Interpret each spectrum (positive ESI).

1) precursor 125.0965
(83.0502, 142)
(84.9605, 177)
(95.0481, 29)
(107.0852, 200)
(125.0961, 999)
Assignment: Best ion formula, uncertain: C8H13O+. Retention time: 1.0 min.

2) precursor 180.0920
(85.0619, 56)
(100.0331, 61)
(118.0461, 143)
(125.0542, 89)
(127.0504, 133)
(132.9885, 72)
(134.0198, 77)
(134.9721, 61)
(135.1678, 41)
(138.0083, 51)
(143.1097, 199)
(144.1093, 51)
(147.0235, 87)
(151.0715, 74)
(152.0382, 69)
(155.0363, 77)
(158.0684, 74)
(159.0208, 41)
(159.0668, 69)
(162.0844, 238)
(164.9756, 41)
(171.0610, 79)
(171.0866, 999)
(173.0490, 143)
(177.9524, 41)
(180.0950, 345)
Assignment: Not annotated. Retention time: 1.0 min.

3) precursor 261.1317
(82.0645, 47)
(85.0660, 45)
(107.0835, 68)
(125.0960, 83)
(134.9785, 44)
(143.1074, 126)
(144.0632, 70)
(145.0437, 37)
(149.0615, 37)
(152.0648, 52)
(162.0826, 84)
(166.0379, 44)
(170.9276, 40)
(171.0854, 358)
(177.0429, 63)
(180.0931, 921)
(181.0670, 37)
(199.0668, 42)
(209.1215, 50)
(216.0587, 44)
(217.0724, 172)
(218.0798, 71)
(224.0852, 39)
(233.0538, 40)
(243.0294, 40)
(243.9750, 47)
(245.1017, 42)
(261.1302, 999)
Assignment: Best ion formula, uncertain: C10H22NaO6+. Another ion of the same compound would help confirm this. Retention time: 1.0 min.

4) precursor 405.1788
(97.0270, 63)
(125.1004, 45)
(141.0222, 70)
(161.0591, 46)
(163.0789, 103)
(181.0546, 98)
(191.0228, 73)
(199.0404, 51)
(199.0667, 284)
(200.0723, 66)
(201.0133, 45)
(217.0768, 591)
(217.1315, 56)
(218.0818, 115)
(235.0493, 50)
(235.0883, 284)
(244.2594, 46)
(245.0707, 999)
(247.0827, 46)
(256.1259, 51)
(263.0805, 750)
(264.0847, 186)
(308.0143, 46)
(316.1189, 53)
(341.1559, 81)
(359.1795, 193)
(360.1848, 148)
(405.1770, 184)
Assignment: Best ion formula, uncertain: C22H26N2NaO4+. A better scan would help confirm this. Retention time: 1.0 min.

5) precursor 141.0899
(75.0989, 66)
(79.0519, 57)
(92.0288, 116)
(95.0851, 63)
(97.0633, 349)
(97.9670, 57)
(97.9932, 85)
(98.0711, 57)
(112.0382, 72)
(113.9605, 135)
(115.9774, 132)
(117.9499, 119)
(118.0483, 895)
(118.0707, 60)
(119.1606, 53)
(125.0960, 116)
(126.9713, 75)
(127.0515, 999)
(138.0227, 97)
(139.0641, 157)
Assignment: Small ions: 125.0960 C8H13O+, 98.0711 C4H8N3+, 95.0851 C7H11+. Retention time: 1.0 min.

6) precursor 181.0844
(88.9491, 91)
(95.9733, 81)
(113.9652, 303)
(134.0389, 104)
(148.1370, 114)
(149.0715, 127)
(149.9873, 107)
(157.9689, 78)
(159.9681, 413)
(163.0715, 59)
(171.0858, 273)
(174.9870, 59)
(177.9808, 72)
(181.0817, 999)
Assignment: Likely inorganic or metal-containing ion. A better scan would help confirm this. Retention time: 1.0 min.

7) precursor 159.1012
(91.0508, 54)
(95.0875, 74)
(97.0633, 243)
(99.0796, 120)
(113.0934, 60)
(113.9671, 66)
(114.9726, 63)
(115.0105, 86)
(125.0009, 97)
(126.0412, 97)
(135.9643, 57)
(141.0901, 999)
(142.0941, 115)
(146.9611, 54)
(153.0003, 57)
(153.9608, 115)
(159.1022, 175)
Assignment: Ion formula C8H15O3+; adduct and structure open. A better scan would help confirm this. Retention time: 1.1 min.

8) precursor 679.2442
(105.0338, 18)
(163.0769, 23)
(181.0793, 22)
(216.2344, 32)
(220.0867, 30)
(258.0812, 21)
(337.1065, 362) C20H17O5+
(338.1136, 83) C18H16N3O4+
(339.1159, 54)
(365.1359, 999)
(366.1070, 19)
(366.1458, 125)
(367.1435, 51)
(424.6641, 27)
(433.0503, 26)
(455.0070, 19)
(455.5427, 23)
(482.1466, 22)
(485.0807, 26)
(500.9704, 19)
(501.9919, 27)
(600.9362, 25)
(605.9083, 20)
(618.7753, 18)
(619.4997, 31)
(632.6936, 19)
(636.8123, 20)
(653.5975, 19)
Assignment: Best ion formula, uncertain: C35H35N8O5S+. A better scan would help confirm this. Retention time: 1.3 min.
Chance of each structure for C35H34N8O5S [M+H]+: [C-]#[N+]C(=Cc1cc2c(s1)-c1ccc(N(C)CCOC(=O)NCc3ccc(COc4nc(N)nc5nc[nH]c45)cc3)cc1C2(C)C)C(=O)OC (0.19); COC(=O)C(C#N)=Cc1cc2c(s1)-c1ccc(N(C)CCOC(=O)NCc3ccc(COc4nc(N)nc5nc[nH]c45)cc3)cc1C2(C)C (0.11); other (0.70)

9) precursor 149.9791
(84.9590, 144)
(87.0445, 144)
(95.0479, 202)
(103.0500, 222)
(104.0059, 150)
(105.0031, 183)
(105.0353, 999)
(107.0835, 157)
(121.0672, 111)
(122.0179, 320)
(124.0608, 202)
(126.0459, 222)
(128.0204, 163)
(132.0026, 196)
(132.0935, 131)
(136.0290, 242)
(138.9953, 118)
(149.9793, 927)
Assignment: Unknown. Retention time: 1.4 min.

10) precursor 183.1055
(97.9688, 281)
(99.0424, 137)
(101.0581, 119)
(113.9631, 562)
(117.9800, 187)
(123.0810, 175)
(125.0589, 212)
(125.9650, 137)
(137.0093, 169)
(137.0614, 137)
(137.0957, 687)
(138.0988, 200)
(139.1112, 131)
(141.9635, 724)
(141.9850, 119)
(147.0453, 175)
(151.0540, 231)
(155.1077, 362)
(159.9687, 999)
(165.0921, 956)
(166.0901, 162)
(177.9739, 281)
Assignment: Likely inorganic or metal-containing ion. A better scan would help confirm this. Retention time: 1.5 min.

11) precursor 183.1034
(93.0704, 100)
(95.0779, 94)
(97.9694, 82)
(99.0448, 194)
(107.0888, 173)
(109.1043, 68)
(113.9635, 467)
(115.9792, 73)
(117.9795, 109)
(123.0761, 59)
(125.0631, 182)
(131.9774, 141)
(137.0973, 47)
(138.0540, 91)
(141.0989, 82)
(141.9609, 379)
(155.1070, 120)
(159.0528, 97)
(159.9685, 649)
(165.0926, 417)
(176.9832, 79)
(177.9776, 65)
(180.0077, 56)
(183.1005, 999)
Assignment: Likely inorganic or metal-containing ion. A better scan would help confirm this. Retention time: 1.5 min.

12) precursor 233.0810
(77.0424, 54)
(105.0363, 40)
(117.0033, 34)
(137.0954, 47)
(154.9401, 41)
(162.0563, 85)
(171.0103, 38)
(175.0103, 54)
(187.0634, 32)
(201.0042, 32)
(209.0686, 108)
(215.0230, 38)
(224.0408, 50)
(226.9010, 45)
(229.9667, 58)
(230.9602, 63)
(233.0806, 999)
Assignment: Best ion formula, uncertain: C13H13O4+. A better scan would help confirm this. Retention time: 1.6 min.

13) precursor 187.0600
(109.0666, 50)
(111.0440, 78) C6H7O2+ (C2H4O3 lost)
(113.0211, 142)
(119.9487, 107)
(123.1149, 50)
(123.9457, 50)
(126.0283, 90)
(126.0552, 52)
(126.9818, 57)
(127.0405, 249)
(129.9729, 47)
(140.0031, 40)
(141.0616, 59)
(141.9612, 52)
(142.1236, 111)
(151.0732, 57)
(154.9509, 69)
(155.0332, 999) C7H7O4+ (CH4O lost)
(155.1773, 73)
(156.0380, 69)
(159.0609, 83)
(159.9585, 62)
(164.1382, 45)
(168.9939, 71)
(169.0824, 161)
(181.9592, 104)
(182.9570, 59)
(187.0599, 736) precursor
Assignment: Likely formula C8H10O5 ([M+H]+, ion C8H11O5+). Retention time: 1.7 min.

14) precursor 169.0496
(97.0309, 6)
(109.0271, 47)
(109.0571, 15)
(111.0088, 27)
(111.0434, 16)
(119.0237, 13)
(124.0167, 11)
(125.0590, 7)
(126.0322, 119) C6H6O3+•
(126.0579, 10)
(127.0466, 11)
(133.0630, 9)
(137.0285, 8)
(137.0546, 7)
(140.0221, 9)
(141.0545, 450) C7H9O3+ (CO lost)
(142.0590, 35)
(143.9913, 7)
(144.1531, 12)
(144.9839, 6)
(148.0186, 7)
(151.0415, 9)
(155.0336, 9)
(158.0516, 7)
(167.0183, 6)
(169.0496, 999) precursor
Assignment: Likely formula C8H8O4 ([M+H]+, ion C8H9O4+). A better scan would help confirm this. Retention time: 1.7 min.
Chance of each structure for C8H8O4 [M+H]+: 2,6-Dimethoxyquinone, COC1=CC(=O)C=C(OC)C1=O (0.31); other (0.69)

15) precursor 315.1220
(105.0334, 134) C7H5O+
(115.9436, 11)
(124.0840, 14)
(148.8957, 11)
(149.0172, 17)
(149.0601, 999) C9H9O2+
(150.0615, 111)
(184.1186, 10)
(193.0850, 10)
(249.0702, 13)
(287.0736, 10)
(313.1697, 16)
Assignment: Tentatively Diethylene glycol dibenzoate, O=C(OCCOCCOC(=O)c1ccccc1)c1ccccc1 (C18H18O5, [M+H]+). Retention time: 1.8 min.
Chance of each structure for C18H18O5 [M+H]+: Diethylene glycol dibenzoate, O=C(OCCOCCOC(=O)c1ccccc1)c1ccccc1 (0.62); other (0.38)

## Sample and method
Organism or sample type: Homo sapiens
Acquired on: maXis
Study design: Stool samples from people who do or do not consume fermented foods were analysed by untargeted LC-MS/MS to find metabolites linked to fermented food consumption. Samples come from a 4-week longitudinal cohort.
Material: feces
Data set: Danone fermentation study
